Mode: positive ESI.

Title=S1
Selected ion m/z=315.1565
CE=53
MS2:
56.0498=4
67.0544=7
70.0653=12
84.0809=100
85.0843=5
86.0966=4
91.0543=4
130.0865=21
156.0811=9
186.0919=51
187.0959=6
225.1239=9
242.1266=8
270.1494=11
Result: By mass alone: 156.0811 C11H10N+, 130.0865 C6H12NO2+, 84.0809 C5H10N+, 70.0653 C4H8N+, 67.0544 C5H7+. Often a marker: 84.0809 (lysine or pipecolate immonium); isomers are possible. Formula candidates: C14H23N2O6+ 0.11. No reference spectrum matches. The spectrum may be mixed. Eluted at 20.0 min.

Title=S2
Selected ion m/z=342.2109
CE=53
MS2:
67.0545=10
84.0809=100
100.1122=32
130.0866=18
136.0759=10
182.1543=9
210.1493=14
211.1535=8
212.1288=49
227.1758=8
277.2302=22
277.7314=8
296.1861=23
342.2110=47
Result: By mass alone: 136.0759 C8H10NO+, 130.0866 C6H12NO2+, 100.1122 C6H14N+, 84.0809 C5H10N+, 67.0545 C5H7+. Often a marker: 84.0809 (lysine or pipecolate immonium); isomers are possible. Formula candidates: C18H32NO3S+ 0.13. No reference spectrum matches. Eluted at 20.0 min.

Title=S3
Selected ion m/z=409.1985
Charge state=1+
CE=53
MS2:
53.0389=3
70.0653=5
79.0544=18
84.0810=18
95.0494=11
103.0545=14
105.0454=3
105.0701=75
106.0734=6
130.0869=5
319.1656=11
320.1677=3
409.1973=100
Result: By mass alone: 130.0869 C6H12NO2+, 105.0701 C8H9+, 103.0545 C8H7+, 95.0494 C6H7O+, 84.0810 C5H10N+, 79.0544 C6H7+, 70.0653 C4H8N+. Often a marker: 84.0810 (lysine or pipecolate immonium); isomers are possible. Formula candidates: C20H29N2O7+ 0.18. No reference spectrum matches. Eluted at 19.8 min.

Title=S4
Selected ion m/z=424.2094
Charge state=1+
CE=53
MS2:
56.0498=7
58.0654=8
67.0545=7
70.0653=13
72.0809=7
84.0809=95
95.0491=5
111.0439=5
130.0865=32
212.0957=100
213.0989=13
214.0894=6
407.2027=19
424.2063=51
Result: By mass alone: 130.0865 C6H12NO2+, 84.0809 C5H10N+, 72.0809 C4H10N+, 70.0653 C4H8N+, 67.0545 C5H7+, 58.0654 C3H8N+, 56.0498 C3H6N+. Often a marker: 84.0809 (lysine or pipecolate immonium); isomers are possible. No formula scored well. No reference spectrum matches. Eluted at 19.9 min.

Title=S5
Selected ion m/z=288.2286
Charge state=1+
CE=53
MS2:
58.0655=19 C3H8N+
60.0811=8 C3H10N+
70.0654=5 C4H8N+
72.0810=17 C4H10N+
84.0809=43 C5H10N+
96.9953=44
112.1123=5 C7H14N+
159.0920=6
168.0692=6
189.1604=7 C9H21N2O2+ loss of C5H9NO
229.1551=70 C11H21N2O3+ loss of C3H9N
230.1587=9
270.0832=21
288.2286=100 C14H30N3O3+ precursor
Result: Tentative composition C14H30N3O3+. (p = 0.63). Eluted at 20.0 min.

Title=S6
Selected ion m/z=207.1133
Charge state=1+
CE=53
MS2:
58.0654=6 C3H8N+
60.0811=7 C3H10N+
70.0653=5 C4H8N+
71.0129=4 C3H3O2+
73.0649=4 C4H9O+
84.0809=12 C5H10N+
102.0915=10 C5H12NO+
129.0551=4
133.0763=17 C8H9N2+ loss of C3H6O2
134.0848=4 C8H10N2+•
147.0919=20 C9H11N2+ loss of C2H4O2
149.0599=2 C9H9O2+ loss of C2H6N2
190.1080=9
207.1133=100 C11H15N2O2+ precursor
Result: Tentative composition C11H15N2O2+. (p = 0.89). Eluted at 20.0 min.

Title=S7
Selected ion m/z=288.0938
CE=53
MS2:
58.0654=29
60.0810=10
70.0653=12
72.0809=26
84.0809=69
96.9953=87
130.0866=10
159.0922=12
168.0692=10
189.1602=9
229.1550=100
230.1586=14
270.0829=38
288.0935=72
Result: Losses from the precursor: H2O to 270.0829. By mass alone: 159.0922 C10H11N2+, 84.0809 C5H10N+, 72.0809 C4H10N+, 70.0653 C4H8N+, 60.0810 C3H10N+, 58.0654 C3H8N+. Often a marker: 84.0809 (lysine or pipecolate immonium); isomers are possible. No formula scored well. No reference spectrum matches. The spectrum may be mixed. Eluted at 19.9 min.

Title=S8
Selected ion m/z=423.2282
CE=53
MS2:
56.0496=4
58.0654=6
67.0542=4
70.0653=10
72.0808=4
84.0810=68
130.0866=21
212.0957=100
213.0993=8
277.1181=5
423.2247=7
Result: By mass alone: 130.0866 C6H12NO2+, 84.0810 C5H10N+, 70.0653 C4H8N+, 58.0654 C3H8N+. Often a marker: 84.0810 (lysine or pipecolate immonium); isomers are possible. No formula scored well. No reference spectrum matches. Eluted at 19.8 min.

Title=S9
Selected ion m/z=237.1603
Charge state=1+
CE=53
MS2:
72.0810=65 C4H10N+
79.0543=3
84.0809=40 C5H10N+
93.0574=3
95.0494=4 C6H7O+
107.0493=100 C7H7O+ hydroxybenzyl
108.0527=8
108.0809=20 C7H10N+
130.0866=15 C6H12NO2+
149.0600=13 C9H9O2+ loss of C4H12N2
220.1337=79 C13H18NO2+ loss of NH3
221.1374=11
237.1601=97 C13H21N2O2+ precursor
Result: Likely N-(4-aminobutyl)-3-(4-hydroxyphenyl)propanimidic acid, NCCCCNC(=O)CCc1ccc(O)cc1 (C13H20N2O2, [M+H]+). (p = 0.70). Eluted at 19.8 min.
Candidates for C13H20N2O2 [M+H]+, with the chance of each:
- 0.70 N-(4-aminobutyl)-3-(4-hydroxyphenyl)propanimidic acid, NCCCCNC(=O)CCc1ccc(O)cc1
- 0.30 something else

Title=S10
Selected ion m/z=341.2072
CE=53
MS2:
83.0857=15 C6H11+
84.0809=75 C5H10N+
100.1122=77 C6H14N+
130.0865=12 C6H12NO2+
182.1545=26 C11H20NO+
209.1656=17 C12H21N2O+
210.1496=44 C12H20NO2+
212.1288=36 C11H18NO3+
227.1758=29 C12H23N2O2+
276.7283=55
277.2301=20
296.1862=16 C16H26NO4+ loss of CH3NO
331.2549=12
341.2076=100 C17H29N2O5+ precursor
Result: Tentative composition C17H29N2O5+. (p = 0.66) The spectrum may be mixed. Eluted at 20.0 min.

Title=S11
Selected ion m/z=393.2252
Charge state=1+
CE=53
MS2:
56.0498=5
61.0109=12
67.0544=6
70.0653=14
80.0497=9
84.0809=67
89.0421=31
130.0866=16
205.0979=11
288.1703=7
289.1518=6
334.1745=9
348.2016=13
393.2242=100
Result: By mass alone: 130.0866 C6H12NO2+, 84.0809 C5H10N+, 80.0497 C5H6N+, 70.0653 C4H8N+, 67.0544 C5H7+, 56.0498 C3H6N+. Often a marker: 84.0809 (lysine or pipecolate immonium), 70.0653 (proline immonium); isomers are possible. Formula candidates: C18H37N2O3S2+ 0.13. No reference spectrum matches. Eluted at 19.9 min.

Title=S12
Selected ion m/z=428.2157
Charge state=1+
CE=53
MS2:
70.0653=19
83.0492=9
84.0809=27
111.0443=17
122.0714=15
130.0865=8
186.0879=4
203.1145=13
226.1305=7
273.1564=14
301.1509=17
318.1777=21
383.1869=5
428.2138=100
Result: By mass alone: 130.0865 C6H12NO2+, 122.0714 C6H8N3+, 111.0443 C6H7O2+, 84.0809 C5H10N+, 83.0492 C5H7O+, 70.0653 C4H8N+. Often a marker: 84.0809 (lysine or pipecolate immonium), 70.0653 (proline immonium); isomers are possible. Formula candidates: C18H30N5O7+ 0.10. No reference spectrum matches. Eluted at 20.0 min.

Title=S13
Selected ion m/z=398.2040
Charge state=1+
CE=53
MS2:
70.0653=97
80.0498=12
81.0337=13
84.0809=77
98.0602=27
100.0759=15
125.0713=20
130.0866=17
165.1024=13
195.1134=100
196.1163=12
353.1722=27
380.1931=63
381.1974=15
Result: Losses from the precursor: H2O to 380.1931. Formula candidates: C17H28N5O6+ 0.85. If right, neutral C17H27N5O6, [M+H]+. Under C17H28N5O6+: fragment formulas: 380.1931 C17H26N5O5+, 195.1134 C10H15N2O2+, 165.1024 C9H13N2O+, 130.0866 C6H12NO2+, 125.0713 C6H9N2O+, 100.0759 C5H10NO+, 98.0602 C5H8NO+, 84.0809 C5H10N+, 81.0337 C5H5O+, 80.0498 C5H6N+, 70.0653 C4H8N+. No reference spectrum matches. Eluted at 19.9 min.

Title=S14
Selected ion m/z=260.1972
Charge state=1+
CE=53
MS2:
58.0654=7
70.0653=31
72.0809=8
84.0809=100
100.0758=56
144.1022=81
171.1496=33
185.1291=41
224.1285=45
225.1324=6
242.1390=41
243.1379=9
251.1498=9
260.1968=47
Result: By mass alone: 171.1496 C9H19N2O+, 144.1022 C7H14NO2+, 100.0758 C5H10NO+, 84.0809 C5H10N+, 72.0809 C4H10N+, 70.0653 C4H8N+, 58.0654 C3H8N+. Often a marker: 84.0809 (lysine or pipecolate immonium), 70.0653 (proline immonium); isomers are possible. Formula candidates: C12H26N3O3+ 0.46. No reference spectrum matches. The spectrum may be mixed. Eluted at 19.9 min.

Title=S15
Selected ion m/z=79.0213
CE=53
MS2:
61.0109=23 C2H5S+ loss of H2O
62.0188=7
62.9901=3
63.9980=92
79.0214=100 C2H7OS+ precursor
Result: Dimethyl sulfoxide, C[S+](C)[O-]; C2H6OS, [M+H]+. No standard was run. (p = 0.90). Eluted at 19.9 min.
Candidates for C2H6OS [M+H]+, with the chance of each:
- 0.90 Dimethyl sulfoxide, C[S+](C)[O-]
- 0.10 something else

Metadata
Study organism: Mus musculus
MS platform: Thermo Q Exactive Orbitrap
Study design: Germ-free NOD mice were colonized with stool microbiota from human trial participants who did or did not respond to short-chain fatty acid biotherapy. Stool metabolomes of the pups were compared between mice receiving responder and non-responder microbiota.
Sample: material: Feces; chromatography: HILIC; Merck SeQuant ZIC-pHILIC (150 x 2.1mm,5um)
Dataset: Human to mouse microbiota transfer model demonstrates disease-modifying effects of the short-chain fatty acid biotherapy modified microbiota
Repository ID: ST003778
